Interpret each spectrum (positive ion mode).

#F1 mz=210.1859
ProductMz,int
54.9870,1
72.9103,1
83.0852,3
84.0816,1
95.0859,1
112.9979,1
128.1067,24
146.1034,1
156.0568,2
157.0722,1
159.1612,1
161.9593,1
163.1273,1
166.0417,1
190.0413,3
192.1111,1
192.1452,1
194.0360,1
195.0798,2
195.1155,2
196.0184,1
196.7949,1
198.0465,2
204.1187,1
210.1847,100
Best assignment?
Tentative composition C13H24NO+. This spectrum alone may not be enough to confirm it. Confidence 0.61. RT = 8.7 min.
Peak assignments: 83.0852 C6H11+ | 95.0859 C7H11+ | 128.1067 C7H14NO+ (C6H10 lost) | 210.1847 precursor

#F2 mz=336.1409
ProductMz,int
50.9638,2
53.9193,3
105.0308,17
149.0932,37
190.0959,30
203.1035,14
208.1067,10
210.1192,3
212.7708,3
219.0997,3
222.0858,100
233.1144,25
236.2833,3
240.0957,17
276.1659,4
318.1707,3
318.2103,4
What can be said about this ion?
Candidate ion formulas, none certain: C15H23NNaO6+, score 0.18. RT = 8.1 min

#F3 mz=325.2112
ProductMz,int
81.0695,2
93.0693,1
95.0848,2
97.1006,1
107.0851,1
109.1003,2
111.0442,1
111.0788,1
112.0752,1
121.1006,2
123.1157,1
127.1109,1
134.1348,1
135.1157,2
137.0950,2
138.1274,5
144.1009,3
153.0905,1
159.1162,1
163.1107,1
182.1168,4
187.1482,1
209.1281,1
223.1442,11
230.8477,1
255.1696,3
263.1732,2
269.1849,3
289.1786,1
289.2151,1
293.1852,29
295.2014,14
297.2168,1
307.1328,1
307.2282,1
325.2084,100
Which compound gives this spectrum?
Candidate ion formulas, none certain: C17H29N2O4+, score 0.67. Under C17H29N2O4+: fragment formulas: 295.2014 C16H27N2O3+, 293.1852 C16H25N2O3+, 269.1849 C14H25N2O3+, 255.1696 C13H23N2O3+, 223.1442 C12H19N2O2+, 209.1281 C11H17N2O2+, 182.1168 C10H16NO2+, 163.1107 C11H15O+, 159.1162 C12H15+, 144.1009 C7H14NO2+, 138.1274 C9H16N+, 137.0950 C9H13O+, 135.1157 C10H15+, 123.1157 C9H15+, 121.1006 C9H13+, 109.1003 C8H13+, 97.1006 C7H13+, 95.0848 C7H11+, 93.0693 C7H9+, 81.0695 C6H9+. Precursor loses CH2O to 295.2014, CH4O to 293.1852. RT = 8.8 min

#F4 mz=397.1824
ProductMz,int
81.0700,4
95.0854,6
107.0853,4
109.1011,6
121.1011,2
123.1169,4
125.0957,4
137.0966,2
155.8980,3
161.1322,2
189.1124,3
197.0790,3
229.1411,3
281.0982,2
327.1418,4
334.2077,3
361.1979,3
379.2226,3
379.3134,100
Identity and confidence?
Tentative composition C18H30NaO8+. Some main peaks are unassigned, so the spectrum may be mixed. RT = 8.6 min

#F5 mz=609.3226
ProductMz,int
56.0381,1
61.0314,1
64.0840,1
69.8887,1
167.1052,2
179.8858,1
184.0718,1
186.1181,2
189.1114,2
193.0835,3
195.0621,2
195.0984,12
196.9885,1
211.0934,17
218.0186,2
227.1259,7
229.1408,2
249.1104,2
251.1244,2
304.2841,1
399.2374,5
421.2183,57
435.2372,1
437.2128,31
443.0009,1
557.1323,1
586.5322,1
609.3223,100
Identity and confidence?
No confident match or formula. RT = 8.9 min

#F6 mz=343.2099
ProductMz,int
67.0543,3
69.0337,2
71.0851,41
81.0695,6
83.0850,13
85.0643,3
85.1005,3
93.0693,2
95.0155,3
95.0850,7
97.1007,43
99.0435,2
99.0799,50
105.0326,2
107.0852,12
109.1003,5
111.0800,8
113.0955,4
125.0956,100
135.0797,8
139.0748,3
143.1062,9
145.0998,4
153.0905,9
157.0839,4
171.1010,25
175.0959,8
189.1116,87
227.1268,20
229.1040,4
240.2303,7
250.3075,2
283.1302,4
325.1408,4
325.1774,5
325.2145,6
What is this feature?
Candidate ion formulas, none certain: C18H31O6+, score 0.50. Under C18H31O6+: assigned ions: 227.1268 C12H19O4+, 189.1116 C9H17O4+, 175.0959 C8H15O4+, 171.1010 C9H15O3+, 153.0905 C9H13O2+, 143.1062 C8H15O2+, 135.0797 C9H11O+, 125.0956 C8H13O+, 113.0955 C7H13O+, 111.0800 C7H11O+, 109.1003 C8H13+, 107.0852 C8H11+, 99.0799 C6H11O+, 97.1007 C7H13+, 95.0850 C7H11+, 83.0850 C6H11+, 81.0695 C6H9+, 71.0851 C5H11+. RT = 8.1 min

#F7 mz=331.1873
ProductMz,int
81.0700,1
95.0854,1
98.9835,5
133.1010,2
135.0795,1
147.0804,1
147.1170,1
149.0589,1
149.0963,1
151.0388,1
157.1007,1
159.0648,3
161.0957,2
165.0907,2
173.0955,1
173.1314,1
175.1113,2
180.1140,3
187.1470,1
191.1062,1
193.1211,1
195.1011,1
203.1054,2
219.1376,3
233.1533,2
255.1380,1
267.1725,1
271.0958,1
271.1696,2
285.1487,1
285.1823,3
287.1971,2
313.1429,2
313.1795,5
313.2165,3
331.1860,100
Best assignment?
Tentative composition C18H28NaO4+. Confidence 0.74. RT = 8.1 min.
Peak assignments: 81.0700 C6H9+ | 95.0854 C7H11+ | 133.1010 C10H13+ | 135.0795 C9H11O+ | 147.0804 C10H11O+ | 147.1170 C11H15+ | 149.0589 C9H9O2+ | 149.0963 C10H13O+ | 151.0388 C8H7O3+ | 157.1007 C12H13+ | 159.0648 C7H11O4+ | 161.0957 C11H13O+ | 165.0907 C10H13O2+ | 173.0955 C12H13O+ | 173.1314 C13H17+ | 175.1113 C12H15O+ | 180.1140 C11H16O2+• | 187.1470 C14H19+ | 191.1062 C12H15O2+ | 193.1211 C12H17O2+ | 195.1011 C11H15O3+ | 203.1054 C13H15O2+ | 219.1376 C14H19O2+ | 233.1533 C15H21O2+ (C3H7NaO2 lost) | 271.1696 C18H23O2+ (H5NaO2 lost) | 285.1823 C17H26NaO2+ (CH2O2 lost) | 287.1971 C17H28NaO2+ (CO2 lost) | 331.1860 precursor

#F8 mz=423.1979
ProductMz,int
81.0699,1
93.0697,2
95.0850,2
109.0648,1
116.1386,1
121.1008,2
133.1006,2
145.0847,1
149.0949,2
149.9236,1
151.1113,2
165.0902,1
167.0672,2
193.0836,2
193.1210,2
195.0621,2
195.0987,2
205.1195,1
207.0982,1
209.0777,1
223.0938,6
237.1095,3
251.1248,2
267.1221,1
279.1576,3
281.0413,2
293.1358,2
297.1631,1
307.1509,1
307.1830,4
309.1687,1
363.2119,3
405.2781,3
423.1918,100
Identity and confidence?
Low-mass fragments fit 151.1113 C10H15O+, 133.1006 C10H13+, 121.1008 C9H13+, 109.0648 C7H9O+, 95.0850 C7H11+, 93.0697 C7H9+, 81.0699 C6H9+. RT = 8.9 min

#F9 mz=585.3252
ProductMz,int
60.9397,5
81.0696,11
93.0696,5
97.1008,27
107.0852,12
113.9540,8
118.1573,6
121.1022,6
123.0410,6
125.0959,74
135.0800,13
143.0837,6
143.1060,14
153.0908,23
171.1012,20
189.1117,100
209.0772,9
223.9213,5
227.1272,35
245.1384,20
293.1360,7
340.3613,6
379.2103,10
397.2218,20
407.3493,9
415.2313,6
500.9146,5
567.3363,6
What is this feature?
Tentative composition C30H49O11+. RT = 8.5 min.
Peak assignments: 81.0696 C6H9+ | 93.0696 C7H9+ | 97.1008 C7H13+ | 107.0852 C8H11+ | 125.0959 C8H13O+ | 135.0800 C9H11O+ | 143.1060 C8H15O2+ | 153.0908 C9H13O2+ | 171.1012 C9H15O3+ | 189.1117 C9H17O4+ | 227.1272 C12H19O4+ | 245.1384 C12H21O5+ | 379.2103 C21H31O6+ | 397.2218 C21H33O7+ | 407.3493 C26H47O3+ | 415.2313 C21H35O8+

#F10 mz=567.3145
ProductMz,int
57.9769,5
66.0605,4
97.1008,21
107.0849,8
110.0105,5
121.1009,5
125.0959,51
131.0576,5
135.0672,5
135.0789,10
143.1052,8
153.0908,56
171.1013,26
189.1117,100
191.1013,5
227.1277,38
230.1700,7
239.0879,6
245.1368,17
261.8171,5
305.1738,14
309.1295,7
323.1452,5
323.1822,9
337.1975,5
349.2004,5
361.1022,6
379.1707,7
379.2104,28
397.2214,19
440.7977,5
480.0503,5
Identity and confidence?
Tentative composition C30H47O10+. Another ion of the same compound would help confirm this. Confidence 0.83. RT = 8.5 min.
Peak assignments: 97.1008 C7H13+ | 107.0849 C8H11+ | 121.1009 C9H13+ | 125.0959 C8H13O+ | 153.0908 C9H13O2+ | 171.1013 C9H15O3+ | 189.1117 C9H17O4+ | 227.1277 C12H19O4+ | 245.1368 C12H21O5+ | 305.1738 C18H25O4+ | 349.2004 C20H29O5+ | 379.2104 C21H31O6+ | 397.2214 C21H33O7+

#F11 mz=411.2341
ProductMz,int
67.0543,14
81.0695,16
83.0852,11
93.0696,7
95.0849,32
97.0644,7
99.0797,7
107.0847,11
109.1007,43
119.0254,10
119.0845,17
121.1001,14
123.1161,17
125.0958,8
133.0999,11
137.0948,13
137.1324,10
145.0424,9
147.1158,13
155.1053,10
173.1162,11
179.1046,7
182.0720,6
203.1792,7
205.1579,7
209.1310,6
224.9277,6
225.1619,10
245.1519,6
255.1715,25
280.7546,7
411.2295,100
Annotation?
Low-mass fragments fit 147.1158 C11H15+, 137.1324 C10H17+, 125.0958 C8H13O+, 123.1161 C9H15+, 119.0845 C9H11+, 109.1007 C8H13+, 107.0847 C8H11+, 97.0644 C6H9O+, 95.0849 C7H11+, 93.0696 C7H9+, 83.0852 C6H11+, 81.0695 C6H9+, 67.0543 C5H7+. RT = 8.9 min

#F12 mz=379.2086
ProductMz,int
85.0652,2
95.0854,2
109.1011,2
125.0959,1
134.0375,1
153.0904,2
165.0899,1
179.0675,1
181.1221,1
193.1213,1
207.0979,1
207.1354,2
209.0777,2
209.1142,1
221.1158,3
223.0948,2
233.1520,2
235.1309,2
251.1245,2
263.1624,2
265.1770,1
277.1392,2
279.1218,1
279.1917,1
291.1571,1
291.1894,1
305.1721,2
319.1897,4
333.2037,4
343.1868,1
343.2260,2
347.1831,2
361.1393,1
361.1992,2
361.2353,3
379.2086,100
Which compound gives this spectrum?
Tentative composition C19H32NaO6+. Confidence 0.83. RT = 8.2 min.
Peak assignments: 85.0652 C5H9O+ | 95.0854 C7H11+ | 109.1011 C8H13+ | 125.0959 C8H13O+ | 153.0904 C9H13O2+ | 165.0899 C10H13O2+ | 179.0675 C8H12NaO3+ | 181.1221 C11H17O2+ | 193.1213 C12H17O2+ | 207.0979 C10H16NaO3+ | 207.1354 C11H20NaO2+ | 209.0777 C9H14NaO4+ | 209.1142 C10H18NaO3+ | 221.1158 C13H17O3+ | 233.1520 C15H21O2+ | 251.1245 C12H20NaO4+ | 263.1624 C16H23O3+ | 265.1770 C14H26NaO3+ | 277.1392 C14H22NaO4+ | 279.1917 C15H28NaO3+ | 291.1571 C17H23O4+ (C2H9NaO2 lost) | 305.1721 C16H26NaO4+ (C3H6O2 lost) | 319.1897 C19H27O4+ (H5NaO2 lost) | 333.2037 C18H30NaO4+ (CH2O2 lost) | 347.1831 C18H28NaO5+ (CH4O lost) | 379.2086 precursor

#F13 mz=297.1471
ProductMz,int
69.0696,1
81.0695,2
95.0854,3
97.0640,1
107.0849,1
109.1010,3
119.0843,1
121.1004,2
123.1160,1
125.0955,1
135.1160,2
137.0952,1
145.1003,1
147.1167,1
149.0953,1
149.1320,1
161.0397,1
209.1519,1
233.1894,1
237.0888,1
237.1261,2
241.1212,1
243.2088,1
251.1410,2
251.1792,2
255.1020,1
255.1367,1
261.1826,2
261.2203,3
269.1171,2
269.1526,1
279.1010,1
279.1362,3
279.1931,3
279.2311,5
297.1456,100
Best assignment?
Precursor loses H2O to 279.1362, CO to 269.1526, CH2O2 to 251.1410, C2H4O2 to 237.1261. Low-mass fragments fit 149.1320 C11H17+, 147.1167 C11H15+, 145.1003 C11H13+, 135.1160 C10H15+, 125.0955 C8H13O+, 123.1160 C9H15+, 121.1004 C9H13+, 109.1010 C8H13+, 107.0849 C8H11+, 95.0854 C7H11+, 81.0695 C6H9+, 69.0696 C5H9+. RT = 8.4 min

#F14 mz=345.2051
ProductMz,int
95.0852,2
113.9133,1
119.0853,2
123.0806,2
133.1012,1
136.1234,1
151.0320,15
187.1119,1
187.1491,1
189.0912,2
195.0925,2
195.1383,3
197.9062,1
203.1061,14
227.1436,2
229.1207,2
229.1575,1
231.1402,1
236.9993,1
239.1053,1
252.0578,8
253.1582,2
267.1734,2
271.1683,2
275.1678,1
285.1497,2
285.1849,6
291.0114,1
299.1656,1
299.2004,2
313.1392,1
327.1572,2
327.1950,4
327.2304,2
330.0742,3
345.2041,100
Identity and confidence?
Likely formula C21H28O4 ([M+H]+, ion C21H29O4+). Likely class: Prenol lipids. Confidence 0.89. RT = 8.5 min.
Peak assignments: 95.0852 C7H11+ | 119.0853 C9H11+ | 123.0806 C8H11O+ | 133.1012 C10H13+ | 187.1119 C13H15O+ | 189.0912 C12H13O2+ | 195.1383 C12H19O2+ | 203.1061 C13H15O2+ | 229.1207 C15H17O2+ | 229.1575 C16H21O+ | 253.1582 C18H21O+ (C3H8O3 lost) | 267.1734 C19H23O+ (C2H6O3 lost) | 271.1683 C18H23O2+ (C3H6O2 lost) | 285.1849 C19H25O2+ (C2H4O2 lost) | 299.2004 C20H27O2+ (CH2O2 lost) | 327.1950 C21H27O3+ (H2O lost) | 345.2041 precursor
Ranked candidates for C21H28O4 [M+H]+: 0.22 COC(=O)C1(C)CCCC2(C)c3cc(OC)c(C(C)=O)cc3CCC12 | 0.12 Methyl 15-hydroxy-7-oxodehydroabietate, COC(=O)C1(C)CCCC2(C)c3ccc(C(C)(C)O)cc3C(=O)CC12 | 0.04 COC(=O)C1(C)CCCC2(C)c3cc(O)c(C(C)C)cc3C(=O)CC12 | 0.62 something else

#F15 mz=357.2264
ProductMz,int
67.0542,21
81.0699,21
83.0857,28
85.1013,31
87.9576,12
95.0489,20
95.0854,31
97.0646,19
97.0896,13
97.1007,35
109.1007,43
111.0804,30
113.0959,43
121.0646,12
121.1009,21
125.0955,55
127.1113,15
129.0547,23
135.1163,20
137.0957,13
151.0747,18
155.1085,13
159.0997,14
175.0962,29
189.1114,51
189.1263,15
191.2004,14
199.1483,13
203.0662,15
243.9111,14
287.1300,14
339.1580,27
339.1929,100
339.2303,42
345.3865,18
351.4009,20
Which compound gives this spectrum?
Tentative composition C19H33O6+. Confidence 0.57. RT = 8.6 min.
Peak assignments: 67.0542 C5H7+ | 81.0699 C6H9+ | 83.0857 C6H11+ | 85.1013 C6H13+ | 95.0489 C6H7O+ | 95.0854 C7H11+ | 97.0646 C6H9O+ | 97.1007 C7H13+ | 109.1007 C8H13+ | 111.0804 C7H11O+ | 113.0959 C7H13O+ | 121.0646 C8H9O+ | 121.1009 C9H13+ | 125.0955 C8H13O+ | 127.1113 C8H15O+ | 129.0547 C6H9O3+ | 135.1163 C10H15+ | 137.0957 C9H13O+ | 151.0747 C9H11O2+ | 175.0962 C8H15O4+ | 189.1114 C9H17O4+ | 189.1263 C13H17O+

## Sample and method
Source given for the study: environmental samples
Acquired on: LTQ Orbitrap Elite
Material: aerosol
Setting: coastal air
Method: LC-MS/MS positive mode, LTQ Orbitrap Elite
Latitude and longitude as deposited: 32.87 N, 117.25 W
Dataset: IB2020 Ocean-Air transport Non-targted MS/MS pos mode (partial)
